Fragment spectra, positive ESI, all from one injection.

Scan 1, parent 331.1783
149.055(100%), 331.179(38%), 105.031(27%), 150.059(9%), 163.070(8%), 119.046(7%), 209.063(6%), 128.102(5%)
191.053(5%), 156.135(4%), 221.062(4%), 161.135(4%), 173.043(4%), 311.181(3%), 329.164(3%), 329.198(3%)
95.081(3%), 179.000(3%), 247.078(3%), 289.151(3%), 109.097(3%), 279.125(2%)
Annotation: Ranked ion formulas (unconfirmed): C15H28N2O4P+ (56% of fragment height). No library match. Elutes at 6.4 min.

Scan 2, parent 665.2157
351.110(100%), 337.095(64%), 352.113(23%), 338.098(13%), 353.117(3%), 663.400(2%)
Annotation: Ranked ion formulas (unconfirmed): C42H33O8+ (95% of fragment height). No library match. Elutes at 6.3 min.

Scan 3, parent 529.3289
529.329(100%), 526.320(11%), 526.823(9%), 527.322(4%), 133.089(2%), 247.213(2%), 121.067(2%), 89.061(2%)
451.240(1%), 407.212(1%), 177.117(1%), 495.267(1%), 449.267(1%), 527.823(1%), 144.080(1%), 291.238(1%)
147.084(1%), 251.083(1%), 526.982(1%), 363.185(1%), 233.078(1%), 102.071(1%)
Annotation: Tentative composition C26H51NaO7P+. This ion alone may not settle the call. Elutes at 7.0 min.

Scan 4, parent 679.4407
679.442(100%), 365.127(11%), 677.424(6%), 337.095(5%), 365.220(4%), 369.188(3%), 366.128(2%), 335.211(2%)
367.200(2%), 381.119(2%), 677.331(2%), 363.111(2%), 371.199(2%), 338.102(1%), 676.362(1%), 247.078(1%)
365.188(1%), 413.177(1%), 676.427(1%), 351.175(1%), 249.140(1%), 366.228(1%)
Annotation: Ranked ion formulas (unconfirmed): C38H63O10+ (89% of fragment height). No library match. Elutes at 5.9 min.

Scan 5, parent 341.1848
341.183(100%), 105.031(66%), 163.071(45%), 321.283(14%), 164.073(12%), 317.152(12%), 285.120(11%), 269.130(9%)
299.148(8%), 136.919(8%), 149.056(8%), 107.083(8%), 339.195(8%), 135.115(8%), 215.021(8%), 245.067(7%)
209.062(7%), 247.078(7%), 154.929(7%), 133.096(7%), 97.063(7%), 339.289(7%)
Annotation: Neutral losses: C4H8 to 285.120. Formula: undetermined. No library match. Elutes at 5.9 min.

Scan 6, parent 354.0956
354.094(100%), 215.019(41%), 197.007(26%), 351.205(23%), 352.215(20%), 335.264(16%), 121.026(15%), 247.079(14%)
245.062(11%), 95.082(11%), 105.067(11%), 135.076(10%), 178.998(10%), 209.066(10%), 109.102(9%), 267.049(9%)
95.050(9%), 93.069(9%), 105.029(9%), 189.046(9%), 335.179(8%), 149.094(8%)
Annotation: Fragments with one fitting formula: 109.102 C8H13+. Formula: undetermined. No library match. Elutes at 5.1 min.

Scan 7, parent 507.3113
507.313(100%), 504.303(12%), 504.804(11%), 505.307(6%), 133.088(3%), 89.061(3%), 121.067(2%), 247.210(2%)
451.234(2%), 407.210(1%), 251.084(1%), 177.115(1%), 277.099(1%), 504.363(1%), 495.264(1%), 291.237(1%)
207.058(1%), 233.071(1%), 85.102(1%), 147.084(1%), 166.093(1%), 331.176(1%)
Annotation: Fragments with one fitting formula: 89.061 C4H9O2+, 85.102 C6H13+. Possible markers: 89.061 (polyethylene glycol unit). Formula: undetermined. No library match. Elutes at 7.0 min.

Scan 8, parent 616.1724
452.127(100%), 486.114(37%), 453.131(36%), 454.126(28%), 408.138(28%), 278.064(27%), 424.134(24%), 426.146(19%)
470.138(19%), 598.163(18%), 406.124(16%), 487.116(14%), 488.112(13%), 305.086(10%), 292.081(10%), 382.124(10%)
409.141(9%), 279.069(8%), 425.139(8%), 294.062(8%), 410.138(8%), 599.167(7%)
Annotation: Neutral losses: H2O to 598.163. Ranked ion formulas (unconfirmed): C29H30NO14+ (100% of fragment height). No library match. Elutes at 6.5 min.

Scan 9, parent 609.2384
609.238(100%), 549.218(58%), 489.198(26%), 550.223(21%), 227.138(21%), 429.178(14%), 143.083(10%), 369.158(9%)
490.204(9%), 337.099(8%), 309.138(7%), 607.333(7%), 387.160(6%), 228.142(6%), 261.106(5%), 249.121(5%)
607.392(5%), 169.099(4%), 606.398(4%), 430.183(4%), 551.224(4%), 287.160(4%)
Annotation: Neutral losses: C2H4O2 to 549.218, C6H12O6 to 429.178. Formula: undetermined. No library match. Elutes at 5.3 min.

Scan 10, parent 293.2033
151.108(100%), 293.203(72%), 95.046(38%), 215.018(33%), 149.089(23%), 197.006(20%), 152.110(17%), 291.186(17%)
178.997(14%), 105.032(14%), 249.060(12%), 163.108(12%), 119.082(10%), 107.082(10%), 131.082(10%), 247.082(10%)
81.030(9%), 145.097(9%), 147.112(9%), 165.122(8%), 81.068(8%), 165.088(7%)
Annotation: Fragments with one fitting formula: 165.122 C6H17N2O3+, 147.112 C6H15N2O2+. Formula: undetermined. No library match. Elutes at 6.2 min.

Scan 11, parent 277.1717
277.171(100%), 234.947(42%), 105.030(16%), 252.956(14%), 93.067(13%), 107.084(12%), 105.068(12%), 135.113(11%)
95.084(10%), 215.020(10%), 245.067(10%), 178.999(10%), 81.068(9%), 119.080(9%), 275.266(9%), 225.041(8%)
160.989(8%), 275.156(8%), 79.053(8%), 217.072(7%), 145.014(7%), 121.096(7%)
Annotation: Fragments with one fitting formula: 121.096 C4H13N2O2+. Formula: undetermined. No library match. Elutes at 5.2 min.

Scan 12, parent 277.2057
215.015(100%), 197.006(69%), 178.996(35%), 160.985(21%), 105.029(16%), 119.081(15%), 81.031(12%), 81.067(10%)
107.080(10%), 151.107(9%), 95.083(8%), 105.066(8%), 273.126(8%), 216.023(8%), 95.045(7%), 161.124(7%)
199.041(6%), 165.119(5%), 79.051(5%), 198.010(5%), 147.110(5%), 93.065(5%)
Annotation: Formula: undetermined. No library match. Elutes at 6.8 min.

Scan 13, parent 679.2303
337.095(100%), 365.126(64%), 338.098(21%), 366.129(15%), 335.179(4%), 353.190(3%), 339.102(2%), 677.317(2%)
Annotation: Ranked ion formulas (unconfirmed): C32H39O16+ (92% of fragment height). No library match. Elutes at 6.5 min.

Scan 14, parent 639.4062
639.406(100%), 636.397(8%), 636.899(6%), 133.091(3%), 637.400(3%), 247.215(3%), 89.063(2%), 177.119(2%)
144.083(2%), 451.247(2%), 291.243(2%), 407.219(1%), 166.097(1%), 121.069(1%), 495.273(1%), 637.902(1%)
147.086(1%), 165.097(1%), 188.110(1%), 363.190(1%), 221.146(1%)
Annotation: Tentative composition C33H60NaO10+. This ion alone may not settle the call. Elutes at 6.9 min.

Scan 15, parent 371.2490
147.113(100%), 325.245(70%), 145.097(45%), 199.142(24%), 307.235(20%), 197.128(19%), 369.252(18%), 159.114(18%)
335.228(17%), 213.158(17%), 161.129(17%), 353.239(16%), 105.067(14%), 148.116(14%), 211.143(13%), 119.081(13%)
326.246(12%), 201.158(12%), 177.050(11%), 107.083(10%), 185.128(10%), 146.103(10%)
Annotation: Neutral losses: H2O to 353.239, 2 H2O to 335.228, CH2O2 to 325.245, CH2O2 + H2O to 307.235. Ranked ion formulas (unconfirmed): C18H35N4O2S+ (88% of fragment height). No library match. Elutes at 5.7 min.

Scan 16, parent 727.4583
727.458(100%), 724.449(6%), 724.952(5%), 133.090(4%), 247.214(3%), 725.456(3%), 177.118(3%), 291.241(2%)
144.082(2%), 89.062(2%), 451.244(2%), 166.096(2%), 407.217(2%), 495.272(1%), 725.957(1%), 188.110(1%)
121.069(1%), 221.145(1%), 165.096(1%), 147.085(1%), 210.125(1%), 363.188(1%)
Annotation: Tentative composition C37H68NaO12+. This ion alone may not settle the call. Elutes at 6.9 min.

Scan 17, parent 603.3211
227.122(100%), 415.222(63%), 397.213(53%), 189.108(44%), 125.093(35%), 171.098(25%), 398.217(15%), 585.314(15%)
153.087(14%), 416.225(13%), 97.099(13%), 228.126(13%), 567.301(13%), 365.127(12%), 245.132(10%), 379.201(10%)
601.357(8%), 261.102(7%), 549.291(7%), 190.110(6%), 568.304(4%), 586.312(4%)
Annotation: Neutral losses: H2O to 585.314, 2 H2O to 567.301. Formula: undetermined. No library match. Elutes at 5.8 min.

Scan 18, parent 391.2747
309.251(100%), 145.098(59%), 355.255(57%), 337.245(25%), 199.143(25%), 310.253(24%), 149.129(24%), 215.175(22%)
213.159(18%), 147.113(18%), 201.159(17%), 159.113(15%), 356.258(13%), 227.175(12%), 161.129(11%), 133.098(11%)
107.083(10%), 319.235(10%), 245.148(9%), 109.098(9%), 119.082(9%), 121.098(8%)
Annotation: Neutral losses: 2 H2O to 355.255, 3 H2O to 337.245. Formula: undetermined. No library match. Elutes at 5.6 min.

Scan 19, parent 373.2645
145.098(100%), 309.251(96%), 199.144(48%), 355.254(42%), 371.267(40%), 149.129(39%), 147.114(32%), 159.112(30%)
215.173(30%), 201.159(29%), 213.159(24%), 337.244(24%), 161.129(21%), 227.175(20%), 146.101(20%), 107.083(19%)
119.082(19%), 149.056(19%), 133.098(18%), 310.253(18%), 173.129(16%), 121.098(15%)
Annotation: Neutral losses: H2O to 355.254, 2 H2O to 337.244, CH2O2 + H2O to 309.251. Ranked ion formulas (unconfirmed): C18H37N4O2S+ (87% of fragment height). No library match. Elutes at 5.6 min.

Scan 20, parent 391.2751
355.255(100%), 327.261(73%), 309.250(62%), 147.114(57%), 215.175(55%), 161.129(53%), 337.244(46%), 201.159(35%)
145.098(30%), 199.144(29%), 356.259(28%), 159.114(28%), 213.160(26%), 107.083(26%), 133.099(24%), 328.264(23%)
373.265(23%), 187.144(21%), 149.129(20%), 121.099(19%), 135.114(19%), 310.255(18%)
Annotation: Neutral losses: H2O to 373.265, 2 H2O to 355.255, 3 H2O to 337.244, CH2O2 + H2O to 327.261. Formula: undetermined. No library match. Elutes at 5.4 min.

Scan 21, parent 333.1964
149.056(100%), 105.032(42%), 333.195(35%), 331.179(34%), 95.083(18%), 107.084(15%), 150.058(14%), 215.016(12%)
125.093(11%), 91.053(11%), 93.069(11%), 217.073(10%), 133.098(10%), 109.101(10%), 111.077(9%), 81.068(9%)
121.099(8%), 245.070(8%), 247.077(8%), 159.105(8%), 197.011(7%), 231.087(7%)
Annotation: Formula: undetermined. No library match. Elutes at 5.5 min.

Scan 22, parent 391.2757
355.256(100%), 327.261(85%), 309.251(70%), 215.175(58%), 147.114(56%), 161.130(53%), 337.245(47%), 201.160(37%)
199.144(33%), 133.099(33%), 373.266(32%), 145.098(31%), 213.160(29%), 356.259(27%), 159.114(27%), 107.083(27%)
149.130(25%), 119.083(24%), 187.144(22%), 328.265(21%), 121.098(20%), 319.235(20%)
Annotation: Neutral losses: H2O to 373.266, 2 H2O to 355.256, 3 H2O to 337.245, CH2O2 + H2O to 327.261. Ranked ion formulas (unconfirmed): C18H39N4O3S+ (100% of fragment height). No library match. Elutes at 5.4 min.

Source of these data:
Organism or sample type: Homo sapiens
MS platform: impact
Clinical group: healthy
Material: feces
Extract: methanol-water (1:1)
Method: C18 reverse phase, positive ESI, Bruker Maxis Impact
Project: SEED Grants - - Fecal
Accession: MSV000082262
